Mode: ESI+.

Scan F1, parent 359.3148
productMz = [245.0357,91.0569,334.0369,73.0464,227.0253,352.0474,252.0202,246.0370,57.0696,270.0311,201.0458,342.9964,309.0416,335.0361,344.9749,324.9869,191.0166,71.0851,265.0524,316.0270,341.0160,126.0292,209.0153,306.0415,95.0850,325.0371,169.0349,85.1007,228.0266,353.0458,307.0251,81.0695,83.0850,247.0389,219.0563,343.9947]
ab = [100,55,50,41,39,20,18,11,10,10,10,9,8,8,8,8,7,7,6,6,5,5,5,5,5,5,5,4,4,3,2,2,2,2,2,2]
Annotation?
The ion is C21H43O4+. Some main peaks are unassigned, so the spectrum may be mixed. Retention 142 s.

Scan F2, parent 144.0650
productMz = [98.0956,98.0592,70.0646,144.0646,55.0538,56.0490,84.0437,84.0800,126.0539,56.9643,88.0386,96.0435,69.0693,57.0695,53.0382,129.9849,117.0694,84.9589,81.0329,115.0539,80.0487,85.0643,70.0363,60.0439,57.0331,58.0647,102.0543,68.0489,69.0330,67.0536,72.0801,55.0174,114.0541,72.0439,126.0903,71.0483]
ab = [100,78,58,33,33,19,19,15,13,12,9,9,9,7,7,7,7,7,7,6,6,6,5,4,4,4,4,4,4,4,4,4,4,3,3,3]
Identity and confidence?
The ion is C6H10NO3+. Retention 139 s.
Peaks: 53.0382 C4H5+; 55.0538 C4H7+; 56.0490 C3H6N+; 57.0331 C3H5O+; 57.0695 C4H9+; 58.0647 C3H8N+; 60.0439 C2H6NO+; 69.0693 C5H9+; 70.0646 C4H8N+; 80.0487 C5H6N+; 81.0329 C5H5O+; 84.0437 C4H6NO+; 85.0643 C5H9O+; 88.0386 C3H6NO2+; 96.0435 C5H6NO+; 98.0592 C5H8NO+; 126.0539 C6H8NO2+; 144.0646 precursor

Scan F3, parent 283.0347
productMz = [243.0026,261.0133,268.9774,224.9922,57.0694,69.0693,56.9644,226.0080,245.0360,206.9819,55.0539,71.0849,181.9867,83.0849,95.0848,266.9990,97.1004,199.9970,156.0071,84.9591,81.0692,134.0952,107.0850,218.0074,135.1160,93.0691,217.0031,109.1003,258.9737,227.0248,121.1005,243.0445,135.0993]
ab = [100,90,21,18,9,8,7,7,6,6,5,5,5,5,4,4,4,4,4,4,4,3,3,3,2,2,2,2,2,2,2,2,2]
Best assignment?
By mass alone: 71.0849 C5H11+, 69.0693 C5H9+, 57.0694 C4H9+, 55.0539 C4H7+. Retention 143 s.

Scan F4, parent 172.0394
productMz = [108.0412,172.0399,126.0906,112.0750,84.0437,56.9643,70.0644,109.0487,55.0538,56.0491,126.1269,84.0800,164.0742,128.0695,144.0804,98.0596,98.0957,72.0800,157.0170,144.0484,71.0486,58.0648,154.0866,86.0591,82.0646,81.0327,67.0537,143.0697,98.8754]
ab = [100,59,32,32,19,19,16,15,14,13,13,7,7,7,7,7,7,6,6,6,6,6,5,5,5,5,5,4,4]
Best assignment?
[M+Na]+ of C5H11NO2S, probably Methionine, CSCCC(N)C(=O)O. Another ion of the same compound would help confirm this. Retention 141 s.
Peaks: 55.0538 C4H7+; 56.0491 C3H6N+; 58.0648 C3H8N+; 67.0537 C5H7+; 70.0644 C4H8N+; 71.0486 C4H7O+; 72.0800 C4H10N+; 81.0327 C5H5O+; 82.0646 C5H8N+; 84.0437 C4H6NO+; 84.0800 C5H10N+; 86.0591 C4H8NO+; 98.0596 C5H8NO+; 108.0412 C4H7NNaO+; 172.0399 precursor

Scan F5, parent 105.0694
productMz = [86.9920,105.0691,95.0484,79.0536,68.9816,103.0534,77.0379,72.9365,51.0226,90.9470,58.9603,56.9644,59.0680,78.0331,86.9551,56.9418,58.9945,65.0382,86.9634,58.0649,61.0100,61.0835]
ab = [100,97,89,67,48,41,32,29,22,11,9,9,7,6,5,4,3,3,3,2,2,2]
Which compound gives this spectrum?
Ion formula probably C8H9+. Retention 143 s.

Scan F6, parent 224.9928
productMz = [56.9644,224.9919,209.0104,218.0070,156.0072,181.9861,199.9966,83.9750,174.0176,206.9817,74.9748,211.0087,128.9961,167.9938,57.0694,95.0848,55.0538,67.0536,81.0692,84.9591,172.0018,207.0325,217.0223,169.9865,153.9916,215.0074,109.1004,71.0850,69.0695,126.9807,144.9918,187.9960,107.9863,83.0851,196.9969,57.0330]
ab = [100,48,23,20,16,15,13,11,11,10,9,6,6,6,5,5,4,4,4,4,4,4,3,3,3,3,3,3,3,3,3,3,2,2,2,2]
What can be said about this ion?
Probably not a sample metabolite as such: calcium adduct ion, CaC5H5N4O4+. Retention 143 s.

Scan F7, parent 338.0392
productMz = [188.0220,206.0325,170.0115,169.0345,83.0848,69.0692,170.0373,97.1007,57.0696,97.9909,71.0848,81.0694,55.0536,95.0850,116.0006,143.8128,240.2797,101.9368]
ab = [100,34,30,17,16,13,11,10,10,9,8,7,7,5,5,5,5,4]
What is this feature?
Ranked ion formulas (unconfirmed): C12H14NNaO7P+ (score 0.11, explains 75%). By mass alone: 97.1007 C7H13+, 95.0850 C7H11+, 83.0848 C6H11+, 81.0694 C6H9+, 71.0848 C5H11+, 69.0692 C5H9+, 57.0696 C4H9+, 55.0536 C4H7+. Retention 141 s.

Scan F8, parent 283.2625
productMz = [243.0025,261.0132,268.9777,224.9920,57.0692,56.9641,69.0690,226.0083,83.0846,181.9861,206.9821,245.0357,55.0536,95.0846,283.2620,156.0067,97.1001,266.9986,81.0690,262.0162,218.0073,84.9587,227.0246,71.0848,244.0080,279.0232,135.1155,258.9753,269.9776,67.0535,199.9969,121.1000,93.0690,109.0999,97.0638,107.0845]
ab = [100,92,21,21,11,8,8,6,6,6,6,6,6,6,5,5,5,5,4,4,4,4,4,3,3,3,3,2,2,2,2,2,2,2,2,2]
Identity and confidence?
Ion formula probably C18H35O2+. This scan alone may not settle the call. Some main peaks are unassigned, so the spectrum may be mixed. Retention 142 s.

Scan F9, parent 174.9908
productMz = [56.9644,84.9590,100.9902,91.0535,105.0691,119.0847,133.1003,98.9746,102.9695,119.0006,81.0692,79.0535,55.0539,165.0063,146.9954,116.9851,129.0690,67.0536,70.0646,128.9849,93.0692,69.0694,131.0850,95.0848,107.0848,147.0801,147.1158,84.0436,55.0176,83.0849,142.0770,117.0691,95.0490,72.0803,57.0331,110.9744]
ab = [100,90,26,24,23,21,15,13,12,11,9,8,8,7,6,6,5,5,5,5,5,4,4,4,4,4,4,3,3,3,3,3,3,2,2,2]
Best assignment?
Probably not a sample metabolite as such: calcium adduct ion, CaC4H7O5+. This scan alone may not settle the call. Retention 139 s.

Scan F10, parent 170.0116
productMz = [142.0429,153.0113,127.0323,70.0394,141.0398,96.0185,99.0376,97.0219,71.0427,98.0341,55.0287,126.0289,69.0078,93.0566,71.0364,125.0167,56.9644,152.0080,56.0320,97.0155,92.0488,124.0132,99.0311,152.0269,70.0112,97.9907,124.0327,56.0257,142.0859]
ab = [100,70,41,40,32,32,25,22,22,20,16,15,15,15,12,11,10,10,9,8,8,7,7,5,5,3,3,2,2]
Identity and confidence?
By mass alone: 96.0185 C3H2N3O+, 70.0394 C2H4N3+, 69.0078 C2HN2O+, 55.0287 C2H3N2+. Retention 141 s.

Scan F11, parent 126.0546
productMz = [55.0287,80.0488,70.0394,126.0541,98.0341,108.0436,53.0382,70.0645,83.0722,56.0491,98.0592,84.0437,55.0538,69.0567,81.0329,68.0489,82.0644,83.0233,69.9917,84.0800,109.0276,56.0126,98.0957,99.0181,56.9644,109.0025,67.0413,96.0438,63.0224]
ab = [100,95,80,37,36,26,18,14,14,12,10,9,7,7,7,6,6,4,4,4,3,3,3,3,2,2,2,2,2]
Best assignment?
Likely formula C6H7NO2 ([M+H]+, ion C6H8NO2+). Retention 142 s.

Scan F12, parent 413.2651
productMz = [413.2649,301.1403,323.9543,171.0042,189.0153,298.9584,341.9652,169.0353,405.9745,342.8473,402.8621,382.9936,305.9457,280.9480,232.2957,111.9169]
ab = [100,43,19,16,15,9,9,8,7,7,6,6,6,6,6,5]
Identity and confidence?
The ion is C24H38NaO4+. Retention 144 s.

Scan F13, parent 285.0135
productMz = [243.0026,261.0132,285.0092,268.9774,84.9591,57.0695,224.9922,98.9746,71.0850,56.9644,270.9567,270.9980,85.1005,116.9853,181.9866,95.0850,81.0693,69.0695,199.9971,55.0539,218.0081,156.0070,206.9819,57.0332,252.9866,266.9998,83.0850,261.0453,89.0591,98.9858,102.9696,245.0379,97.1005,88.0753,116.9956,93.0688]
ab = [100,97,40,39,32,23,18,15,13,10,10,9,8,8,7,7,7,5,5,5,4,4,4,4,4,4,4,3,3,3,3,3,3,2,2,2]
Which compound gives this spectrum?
Neutral losses: C2H2O to 243.0026, C2H4O2 to 224.9922. By mass alone: 81.0693 C6H9+, 71.0850 C5H11+, 69.0695 C5H9+, 57.0695 C4H9+. Retention 139 s.

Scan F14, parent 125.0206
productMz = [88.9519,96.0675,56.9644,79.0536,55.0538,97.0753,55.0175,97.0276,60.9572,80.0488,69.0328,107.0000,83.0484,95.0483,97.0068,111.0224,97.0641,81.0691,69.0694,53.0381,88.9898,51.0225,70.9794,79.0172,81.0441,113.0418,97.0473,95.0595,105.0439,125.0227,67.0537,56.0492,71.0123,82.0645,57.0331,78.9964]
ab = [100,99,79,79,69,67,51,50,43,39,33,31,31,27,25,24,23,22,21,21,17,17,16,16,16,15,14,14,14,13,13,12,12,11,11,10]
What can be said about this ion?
Ion formula probably C4H6NaO3+. Some main peaks are unassigned, so the spectrum may be mixed. Retention 143 s.

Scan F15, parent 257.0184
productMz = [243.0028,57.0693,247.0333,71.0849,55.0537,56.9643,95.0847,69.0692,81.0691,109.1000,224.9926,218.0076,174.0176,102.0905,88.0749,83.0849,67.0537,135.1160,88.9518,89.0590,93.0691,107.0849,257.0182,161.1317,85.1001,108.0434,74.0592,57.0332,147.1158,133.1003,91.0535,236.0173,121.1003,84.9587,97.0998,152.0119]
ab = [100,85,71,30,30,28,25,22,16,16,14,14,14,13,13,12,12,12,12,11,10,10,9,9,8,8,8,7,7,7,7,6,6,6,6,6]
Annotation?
Neutral losses: CH4O to 224.9926. By mass alone: 93.0691 C7H9+, 91.0535 C7H7+, 81.0691 C6H9+, 55.0537 C4H7+. Retention 143 s.

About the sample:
Sample origin: Homo sapiens
Mass spectrometer: Orbitrap Fusion Lumos
Extract: cold ethanol protein precipitation
Material: plasma (NIST RM 8231 suite)
Group: suite 1 material B
Method: C18 HSS T3, positive mode
Project: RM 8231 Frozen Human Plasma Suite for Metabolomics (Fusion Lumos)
